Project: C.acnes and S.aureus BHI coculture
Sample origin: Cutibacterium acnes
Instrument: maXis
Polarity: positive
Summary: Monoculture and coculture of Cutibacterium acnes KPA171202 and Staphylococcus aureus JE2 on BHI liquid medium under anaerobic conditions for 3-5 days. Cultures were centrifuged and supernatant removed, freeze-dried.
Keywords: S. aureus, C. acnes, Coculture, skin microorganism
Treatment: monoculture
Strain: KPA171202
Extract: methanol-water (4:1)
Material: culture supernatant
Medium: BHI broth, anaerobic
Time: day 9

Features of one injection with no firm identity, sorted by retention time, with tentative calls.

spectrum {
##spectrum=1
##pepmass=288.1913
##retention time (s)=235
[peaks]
[268.128, 46]
[215.137, 123] C10H19N2O3+
[197.128, 69] C10H17N2O2+
[185.089, 51]
[176.110, 63]
[175.107, 551] C7H15N2O3+
[171.113, 97]
[157.097, 126]
[143.118, 203]
[130.105, 81]
[129.102, 1000] C6H13N2O+
[120.079, 46]
[118.086, 670] C5H12NO2+
[110.070, 53] C5H8N3+
}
Ion formula probably C13H26N3O4+. The call may need more than this one scan.

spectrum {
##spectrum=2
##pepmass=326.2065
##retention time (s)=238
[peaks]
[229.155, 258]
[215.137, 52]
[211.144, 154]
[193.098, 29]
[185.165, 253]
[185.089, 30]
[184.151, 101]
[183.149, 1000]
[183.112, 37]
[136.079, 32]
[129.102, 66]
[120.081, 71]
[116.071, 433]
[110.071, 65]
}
Ion formula probably C16H28N3O4+. The call may need more than this one scan.

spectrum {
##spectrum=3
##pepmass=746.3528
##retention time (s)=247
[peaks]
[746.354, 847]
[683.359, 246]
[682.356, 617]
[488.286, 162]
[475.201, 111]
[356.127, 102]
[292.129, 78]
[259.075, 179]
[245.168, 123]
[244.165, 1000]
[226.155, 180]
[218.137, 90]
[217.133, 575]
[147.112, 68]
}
By mass alone: 147.112 C6H15N2O2+.

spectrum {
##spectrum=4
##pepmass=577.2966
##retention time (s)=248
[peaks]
[428.214, 186] C23H30N3O5+
[351.204, 107] C22H27N2O2+
[349.149, 132] C16H21N4O5+
[292.129, 330]
[286.176, 560]
[275.102, 139] C15H11N6+
[245.128, 112] C14H17N2O2+
[229.154, 1000]
[217.130, 144]
[181.098, 576]
[155.081, 542] C7H11N2O2+
[136.075, 877] C8H10NO+
[129.101, 110] C6H13N2O+
[127.085, 275] C6H11N2O+
}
C27H41N6O8+; most likely C27H40N6O8 as [M+H]+. No structure assigned. Class: Polypeptides.

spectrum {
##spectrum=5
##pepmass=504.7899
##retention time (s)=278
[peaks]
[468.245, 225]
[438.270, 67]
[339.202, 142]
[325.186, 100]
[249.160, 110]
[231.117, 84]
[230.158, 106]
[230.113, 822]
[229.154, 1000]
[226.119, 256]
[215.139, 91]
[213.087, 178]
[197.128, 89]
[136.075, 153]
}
By mass alone: 136.075 C8H10NO+. Possible markers: 136.075 (tyrosine immonium).

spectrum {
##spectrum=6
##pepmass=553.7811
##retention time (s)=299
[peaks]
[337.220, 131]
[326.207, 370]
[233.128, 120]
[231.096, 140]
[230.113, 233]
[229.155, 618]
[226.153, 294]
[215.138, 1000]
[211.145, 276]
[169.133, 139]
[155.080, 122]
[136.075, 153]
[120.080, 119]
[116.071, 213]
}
By mass alone: 169.133 C9H17N2O+, 155.080 C7H11N2O2+, 136.075 C8H10NO+, 120.080 C8H10N+, 116.071 C5H10NO2+. Possible markers: 136.075 (tyrosine immonium).

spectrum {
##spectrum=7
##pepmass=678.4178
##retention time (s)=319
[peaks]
[440.248, 123] C20H34N5O6+
[435.300, 79]
[336.228, 203]
[245.131, 142]
[244.128, 1000]
[240.177, 89]
[239.174, 498] C13H23N2O2+
[229.153, 142] C11H21N2O3+
[212.184, 62]
[211.180, 365] C12H23N2O+
[197.129, 86]
[169.133, 171] C9H17N2O+
[147.075, 99] C5H11N2O3+
[112.113, 70]
}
Ion formula probably C33H56N7O8+.

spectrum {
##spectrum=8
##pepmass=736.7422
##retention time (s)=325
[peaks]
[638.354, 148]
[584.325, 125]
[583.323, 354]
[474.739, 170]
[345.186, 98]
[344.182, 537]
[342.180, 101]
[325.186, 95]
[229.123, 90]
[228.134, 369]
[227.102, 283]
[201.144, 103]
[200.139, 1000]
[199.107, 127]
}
Unknown.

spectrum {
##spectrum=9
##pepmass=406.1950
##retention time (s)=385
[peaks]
[406.195, 473] precursor
[322.130, 38]
[308.129, 200]
[307.125, 1000] C13H20N2NaO5+
[288.134, 53]
[259.115, 43] C12H19O6+
[245.165, 32]
[237.121, 82]
[215.120, 41]
[212.092, 65]
[211.186, 36]
[210.075, 56] C10H12NO4+
[205.105, 42]
[169.139, 37]
}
C18H29N3NaO6+; most likely C18H29N3O6 as [M+Na]+. No structure assigned. Another ion of the same compound would help confirm this.

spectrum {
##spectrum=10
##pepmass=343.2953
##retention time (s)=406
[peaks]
[268.936, 39]
[241.234, 273]
[240.230, 1000] C15H30NO+
[233.935, 42]
[213.132, 52]
[211.047, 48]
[199.068, 39]
[183.175, 113]
[153.077, 42]
[153.056, 45]
[132.076, 47]
[116.071, 46] C5H10NO2+
[103.057, 81]
[95.082, 46]
}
Ion formula C19H39N2O3+; adduct and structure open. A better scan would help confirm this.

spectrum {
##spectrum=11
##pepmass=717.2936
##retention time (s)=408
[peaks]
[586.193, 164] C23H32N5O13+
[457.160, 493] C11H29N4O15+
[356.107, 137] C14H18N3O8+
[342.133, 244] C20H16N5O+
[324.116, 182]
[245.078, 1000]
[243.133, 300]
[241.084, 161] C15H13O3+
[229.153, 251] C11H21N2O3+
[227.066, 198] C10H7N6O+
[217.081, 197]
[199.110, 184] C14H15O+
[199.071, 182]
[102.055, 157]
}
C29H45N6O15+; most likely C29H44N6O15 as [M+H]+. No structure assigned. A better scan would help confirm this.

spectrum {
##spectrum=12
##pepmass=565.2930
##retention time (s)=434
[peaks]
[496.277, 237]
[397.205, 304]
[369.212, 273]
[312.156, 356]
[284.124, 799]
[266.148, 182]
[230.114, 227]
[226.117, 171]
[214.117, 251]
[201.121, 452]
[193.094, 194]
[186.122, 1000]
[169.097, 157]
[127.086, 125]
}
By mass alone: 127.086 C6H11N2O+.

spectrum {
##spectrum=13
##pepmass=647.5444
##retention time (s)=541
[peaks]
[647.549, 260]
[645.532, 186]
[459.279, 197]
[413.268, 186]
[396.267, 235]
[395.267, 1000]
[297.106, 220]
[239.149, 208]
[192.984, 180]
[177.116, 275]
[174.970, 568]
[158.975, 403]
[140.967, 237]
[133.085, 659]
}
By mass alone: 133.085 C6H13O3+. Possible markers: 133.085 (polyethylene glycol unit).

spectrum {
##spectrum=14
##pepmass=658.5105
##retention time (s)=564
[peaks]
[658.510, 148] precursor
[527.298, 113]
[471.230, 199]
[459.277, 488] C20H43O11+
[415.261, 152]
[415.177, 473]
[324.190, 188]
[323.185, 900]
[267.122, 1000] C14H19O5+
[221.141, 196]
[177.112, 583] C8H17O4+
[163.114, 141]
[134.087, 110]
[133.085, 819] C6H13O3+
}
Ion formula probably C33H72NO11+.

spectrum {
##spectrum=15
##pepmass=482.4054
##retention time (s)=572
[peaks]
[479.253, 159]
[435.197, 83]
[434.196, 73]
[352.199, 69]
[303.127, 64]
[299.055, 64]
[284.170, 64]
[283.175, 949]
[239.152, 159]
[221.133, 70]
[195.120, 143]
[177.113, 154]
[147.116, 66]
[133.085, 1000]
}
By mass alone: 147.116 C11H15+, 133.085 C6H13O3+. Possible markers: 133.085 (polyethylene glycol unit).

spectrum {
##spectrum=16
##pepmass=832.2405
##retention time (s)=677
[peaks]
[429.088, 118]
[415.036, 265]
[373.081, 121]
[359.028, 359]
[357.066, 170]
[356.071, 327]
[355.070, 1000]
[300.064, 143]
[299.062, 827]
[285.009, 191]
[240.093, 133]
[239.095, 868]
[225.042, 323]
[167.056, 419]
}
Likely siloxane background ion.

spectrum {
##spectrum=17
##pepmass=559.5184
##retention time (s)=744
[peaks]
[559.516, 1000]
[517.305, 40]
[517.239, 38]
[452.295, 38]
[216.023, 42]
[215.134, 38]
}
Ion formula probably C34H68N2NaO2+. Another ion of the same compound would help confirm this.
